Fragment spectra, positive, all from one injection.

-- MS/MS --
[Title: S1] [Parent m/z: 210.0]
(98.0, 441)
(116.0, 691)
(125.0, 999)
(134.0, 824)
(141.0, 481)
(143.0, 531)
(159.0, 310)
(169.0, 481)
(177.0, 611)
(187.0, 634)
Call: Reads as inorganic or metal-containing ion. Confidence 0.65. Observed at 2.0 min.

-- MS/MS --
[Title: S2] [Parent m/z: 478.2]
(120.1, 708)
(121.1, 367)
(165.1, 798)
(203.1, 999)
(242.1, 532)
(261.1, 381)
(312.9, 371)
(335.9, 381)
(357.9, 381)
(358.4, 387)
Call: Ion formula probably C22H32N5O7+. This spectrum alone may not be enough to confirm it. Observed at 2.0 min.

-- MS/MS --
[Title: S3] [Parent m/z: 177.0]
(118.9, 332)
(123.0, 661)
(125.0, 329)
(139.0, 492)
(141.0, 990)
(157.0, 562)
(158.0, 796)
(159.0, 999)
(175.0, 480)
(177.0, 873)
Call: Reads as inorganic or metal-containing ion. Confidence 0.80. Observed at 2.0 min.

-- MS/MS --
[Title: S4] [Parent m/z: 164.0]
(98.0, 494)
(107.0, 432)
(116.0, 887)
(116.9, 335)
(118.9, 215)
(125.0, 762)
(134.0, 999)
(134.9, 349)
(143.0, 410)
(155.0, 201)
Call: Reads as inorganic or metal-containing ion. Confidence 0.80. Observed at 2.1 min.

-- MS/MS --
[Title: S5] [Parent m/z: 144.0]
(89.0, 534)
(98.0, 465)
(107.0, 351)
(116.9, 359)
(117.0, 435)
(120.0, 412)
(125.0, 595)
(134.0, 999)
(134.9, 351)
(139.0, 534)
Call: Reads as inorganic or metal-containing ion. Confidence 0.80. Observed at 2.1 min.

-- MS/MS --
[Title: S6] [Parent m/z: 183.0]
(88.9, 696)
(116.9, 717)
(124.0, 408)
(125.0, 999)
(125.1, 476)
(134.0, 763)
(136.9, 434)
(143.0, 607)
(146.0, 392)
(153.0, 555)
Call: Reads as inorganic or metal-containing ion. Confidence 0.65. Observed at 2.1 min.

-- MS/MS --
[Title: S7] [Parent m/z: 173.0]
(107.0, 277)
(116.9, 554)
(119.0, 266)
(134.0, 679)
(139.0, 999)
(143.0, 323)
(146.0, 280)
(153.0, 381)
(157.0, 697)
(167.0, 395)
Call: Reads as inorganic or metal-containing ion. Confidence 0.65. Observed at 2.1 min.

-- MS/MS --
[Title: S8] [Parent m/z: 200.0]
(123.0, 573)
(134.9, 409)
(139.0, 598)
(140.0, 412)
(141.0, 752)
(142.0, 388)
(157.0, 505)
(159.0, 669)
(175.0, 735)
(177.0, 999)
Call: Reads as inorganic or metal-containing ion. Confidence 0.65. Observed at 2.1 min.

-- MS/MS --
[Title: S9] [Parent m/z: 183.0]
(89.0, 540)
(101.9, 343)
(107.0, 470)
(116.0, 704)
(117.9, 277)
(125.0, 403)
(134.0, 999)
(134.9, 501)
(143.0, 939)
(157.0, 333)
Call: Reads as inorganic or metal-containing ion. Confidence 0.65. Observed at 2.1 min.

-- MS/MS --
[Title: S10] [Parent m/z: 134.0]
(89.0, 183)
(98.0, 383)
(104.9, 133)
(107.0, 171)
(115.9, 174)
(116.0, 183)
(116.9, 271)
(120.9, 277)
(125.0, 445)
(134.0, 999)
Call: Reads as inorganic or metal-containing ion. Confidence 0.80. Observed at 2.2 min.

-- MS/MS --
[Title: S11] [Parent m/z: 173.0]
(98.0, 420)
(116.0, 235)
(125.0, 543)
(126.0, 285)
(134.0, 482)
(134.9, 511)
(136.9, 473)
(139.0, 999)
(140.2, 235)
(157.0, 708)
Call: Reads as inorganic or metal-containing ion. Confidence 0.65. Observed at 2.2 min.

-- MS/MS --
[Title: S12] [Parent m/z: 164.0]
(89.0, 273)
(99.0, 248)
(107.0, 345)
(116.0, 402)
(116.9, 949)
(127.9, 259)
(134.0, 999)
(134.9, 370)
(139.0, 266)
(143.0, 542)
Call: Reads as inorganic or metal-containing ion. Confidence 0.65. Observed at 2.2 min.

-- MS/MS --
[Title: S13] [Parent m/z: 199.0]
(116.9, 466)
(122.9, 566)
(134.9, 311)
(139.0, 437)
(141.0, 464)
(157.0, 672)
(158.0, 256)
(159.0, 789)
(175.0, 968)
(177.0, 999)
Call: Reads as inorganic or metal-containing ion. Confidence 0.80. Observed at 2.2 min.

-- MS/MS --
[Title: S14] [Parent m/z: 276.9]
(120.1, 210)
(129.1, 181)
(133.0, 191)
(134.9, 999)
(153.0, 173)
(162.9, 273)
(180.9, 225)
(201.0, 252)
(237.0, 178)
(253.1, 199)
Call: Reads as inorganic or metal-containing ion. Confidence 0.65. Observed at 2.2 min.

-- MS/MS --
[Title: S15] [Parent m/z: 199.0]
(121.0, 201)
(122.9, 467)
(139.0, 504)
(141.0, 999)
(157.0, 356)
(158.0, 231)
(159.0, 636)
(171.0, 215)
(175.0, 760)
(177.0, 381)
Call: Reads as inorganic or metal-containing ion. Confidence 0.80. Observed at 2.2 min.

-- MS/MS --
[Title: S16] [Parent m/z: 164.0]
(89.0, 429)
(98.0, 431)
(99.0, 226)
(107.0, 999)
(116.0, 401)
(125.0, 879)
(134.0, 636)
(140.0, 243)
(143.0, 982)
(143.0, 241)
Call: Reads as inorganic or metal-containing ion. Confidence 0.80. Observed at 2.2 min.

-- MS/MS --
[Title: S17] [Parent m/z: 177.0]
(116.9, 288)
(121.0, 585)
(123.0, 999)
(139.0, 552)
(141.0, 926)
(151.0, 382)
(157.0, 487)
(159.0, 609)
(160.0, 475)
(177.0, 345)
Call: Reads as inorganic or metal-containing ion. Confidence 0.65. Observed at 2.2 min.

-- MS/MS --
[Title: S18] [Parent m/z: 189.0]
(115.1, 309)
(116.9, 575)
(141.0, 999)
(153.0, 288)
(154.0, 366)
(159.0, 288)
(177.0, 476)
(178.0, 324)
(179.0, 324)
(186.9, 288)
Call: Reads as inorganic or metal-containing ion. Confidence 0.65. Observed at 2.2 min.

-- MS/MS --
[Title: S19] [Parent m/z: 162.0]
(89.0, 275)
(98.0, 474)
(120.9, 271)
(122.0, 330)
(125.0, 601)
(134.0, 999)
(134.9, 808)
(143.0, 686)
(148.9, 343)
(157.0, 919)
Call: Reads as inorganic or metal-containing ion. Confidence 0.65. Observed at 2.2 min.

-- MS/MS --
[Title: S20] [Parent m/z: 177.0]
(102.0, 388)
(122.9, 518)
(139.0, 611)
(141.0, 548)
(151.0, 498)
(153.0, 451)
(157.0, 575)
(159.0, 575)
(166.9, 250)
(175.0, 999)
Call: Reads as inorganic or metal-containing ion. Confidence 0.65. Observed at 2.2 min.

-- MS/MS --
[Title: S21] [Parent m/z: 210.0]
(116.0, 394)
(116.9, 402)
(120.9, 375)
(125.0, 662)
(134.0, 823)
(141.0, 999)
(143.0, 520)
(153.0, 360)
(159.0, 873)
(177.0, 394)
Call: Reads as inorganic or metal-containing ion. Confidence 0.65. Observed at 2.2 min.

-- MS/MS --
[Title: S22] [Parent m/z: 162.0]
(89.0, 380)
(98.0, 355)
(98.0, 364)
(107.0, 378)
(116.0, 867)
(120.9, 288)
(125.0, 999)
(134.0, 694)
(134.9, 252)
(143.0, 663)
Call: Reads as inorganic or metal-containing ion. Confidence 0.80. Observed at 2.3 min.

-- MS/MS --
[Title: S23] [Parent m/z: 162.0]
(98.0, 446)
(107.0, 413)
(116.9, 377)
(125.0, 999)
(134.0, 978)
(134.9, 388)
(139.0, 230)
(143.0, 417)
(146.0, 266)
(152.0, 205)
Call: Reads as inorganic or metal-containing ion. Confidence 0.80. Observed at 2.3 min.

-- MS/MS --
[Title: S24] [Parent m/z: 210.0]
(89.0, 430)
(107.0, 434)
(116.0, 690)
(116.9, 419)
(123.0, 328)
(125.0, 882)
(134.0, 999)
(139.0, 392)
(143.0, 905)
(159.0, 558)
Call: Reads as inorganic or metal-containing ion. Confidence 0.65. Observed at 2.3 min.

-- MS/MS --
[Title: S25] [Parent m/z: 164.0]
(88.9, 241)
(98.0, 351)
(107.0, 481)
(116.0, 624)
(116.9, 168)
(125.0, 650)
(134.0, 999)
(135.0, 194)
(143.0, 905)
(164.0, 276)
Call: Reads as inorganic or metal-containing ion. Confidence 0.80. Observed at 2.3 min.

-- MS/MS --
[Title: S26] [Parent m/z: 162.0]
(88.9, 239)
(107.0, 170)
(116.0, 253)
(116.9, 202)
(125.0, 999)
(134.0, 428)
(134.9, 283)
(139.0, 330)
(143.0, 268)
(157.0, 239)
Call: Reads as inorganic or metal-containing ion. Confidence 0.80. Observed at 2.3 min.

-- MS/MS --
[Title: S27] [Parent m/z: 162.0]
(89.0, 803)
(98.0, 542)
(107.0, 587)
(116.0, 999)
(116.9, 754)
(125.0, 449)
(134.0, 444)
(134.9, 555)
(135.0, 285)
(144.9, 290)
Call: Reads as inorganic or metal-containing ion. Confidence 0.65. Observed at 2.3 min.

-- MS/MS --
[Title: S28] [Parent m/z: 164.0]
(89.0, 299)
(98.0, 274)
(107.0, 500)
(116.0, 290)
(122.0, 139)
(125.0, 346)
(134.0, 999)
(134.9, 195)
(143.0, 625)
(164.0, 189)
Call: Reads as inorganic or metal-containing ion. Confidence 0.80. Observed at 2.3 min.

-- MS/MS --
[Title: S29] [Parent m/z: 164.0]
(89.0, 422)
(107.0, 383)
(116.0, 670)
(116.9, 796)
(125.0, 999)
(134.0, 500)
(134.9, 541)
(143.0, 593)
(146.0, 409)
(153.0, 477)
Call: Reads as inorganic or metal-containing ion. Confidence 0.80. Observed at 2.4 min.

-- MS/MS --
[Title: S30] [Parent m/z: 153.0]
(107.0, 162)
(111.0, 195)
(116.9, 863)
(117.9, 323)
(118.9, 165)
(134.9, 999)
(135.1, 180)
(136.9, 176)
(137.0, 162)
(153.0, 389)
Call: Reads as inorganic or metal-containing ion. Confidence 0.80. Observed at 2.4 min.

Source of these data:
Sample origin: Homo sapiens
MS platform: maXis
Study design: Longitudinal sputum samples from a single cystic fibrosis patient over about four years, covering four pulmonary exacerbation events. The study asks whether lipids and other metabolites track exacerbation, treatment and stable states in this individual.
Material: sputum
Method: maXis qTOF, positive mode
Extract: ethyl acetate then methanol
Clinical group: cystic fibrosis
Title: 4y longitudinal
Tags: cystic fibrosis, sputum
Repository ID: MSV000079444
